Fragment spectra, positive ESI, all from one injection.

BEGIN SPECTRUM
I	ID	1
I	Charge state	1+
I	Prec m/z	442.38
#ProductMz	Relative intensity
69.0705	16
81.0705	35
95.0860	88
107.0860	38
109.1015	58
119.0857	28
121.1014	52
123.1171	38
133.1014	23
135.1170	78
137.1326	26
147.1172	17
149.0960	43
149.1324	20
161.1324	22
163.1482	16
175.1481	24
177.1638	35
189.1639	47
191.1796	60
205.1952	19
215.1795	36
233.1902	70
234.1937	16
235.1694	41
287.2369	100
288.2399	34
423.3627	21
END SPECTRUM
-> By mass alone: 163.1482 C12H19+, 161.1324 C12H17+, 149.1324 C11H17+, 149.0960 C10H13O+, 147.1172 C11H15+, 137.1326 C10H17+, 135.1170 C10H15+, 133.1014 C10H13+, 123.1171 C9H15+, 119.0857 C9H11+, 109.1015 C8H13+, 107.0860 C8H11+, 95.0860 C7H11+, 81.0705 C6H9+, 69.0705 C5H9+. Retention 494 s.

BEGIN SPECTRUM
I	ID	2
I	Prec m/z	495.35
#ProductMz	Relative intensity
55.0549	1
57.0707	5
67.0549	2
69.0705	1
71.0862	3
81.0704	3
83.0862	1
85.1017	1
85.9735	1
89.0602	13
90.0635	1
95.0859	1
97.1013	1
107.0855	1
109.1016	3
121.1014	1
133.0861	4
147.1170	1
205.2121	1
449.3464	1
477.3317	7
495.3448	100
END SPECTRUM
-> By mass alone: 147.1170 C11H15+, 133.0861 C6H13O3+, 109.1016 C8H13+, 107.0855 C8H11+, 97.1013 C7H13+, 95.0859 C7H11+, 89.0602 C4H9O2+, 85.1017 C6H13+, 83.0862 C6H11+, 81.0704 C6H9+, 71.0862 C5H11+, 69.0705 C5H9+, 67.0549 C5H7+, 55.0549 C4H7+. Often a marker: 133.0861 (polyethylene glycol unit), 89.0602 (polyethylene glycol unit); isomers are possible. Retention 494 s.

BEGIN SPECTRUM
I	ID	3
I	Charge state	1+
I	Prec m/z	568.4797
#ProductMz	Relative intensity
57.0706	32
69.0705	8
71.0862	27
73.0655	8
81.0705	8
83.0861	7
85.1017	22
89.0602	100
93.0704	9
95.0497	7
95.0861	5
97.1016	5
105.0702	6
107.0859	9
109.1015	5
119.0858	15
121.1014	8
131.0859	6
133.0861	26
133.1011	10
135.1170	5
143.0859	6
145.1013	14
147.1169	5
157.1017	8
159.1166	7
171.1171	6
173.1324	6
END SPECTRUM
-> By mass alone: 173.1324 C13H17+, 171.1171 C13H15+, 159.1166 C12H15+, 157.1017 C12H13+, 145.1013 C11H13+, 143.0859 C11H11+, 133.1011 C10H13+, 133.0861 C6H13O3+, 131.0859 C10H11+, 119.0858 C9H11+, 109.1015 C8H13+, 107.0859 C8H11+, 105.0702 C8H9+, 97.1016 C7H13+, 95.0861 C7H11+, 95.0497 C6H7O+, 93.0704 C7H9+, 89.0602 C4H9O2+, 85.1017 C6H13+, 83.0861 C6H11+, 81.0705 C6H9+, 73.0655 C4H9O+, 71.0862 C5H11+, 69.0705 C5H9+. Often a marker: 133.0861 (polyethylene glycol unit), 89.0602 (polyethylene glycol unit); isomers are possible. Retention 494 s.

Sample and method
Species: Euphorbiaceae
Instrument: Q-Exactive Plus
Preparation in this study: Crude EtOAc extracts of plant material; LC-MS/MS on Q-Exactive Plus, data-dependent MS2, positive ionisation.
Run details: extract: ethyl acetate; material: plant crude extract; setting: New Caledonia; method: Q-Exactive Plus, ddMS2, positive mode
Study: New Caledonian Euphorbiaceae part2
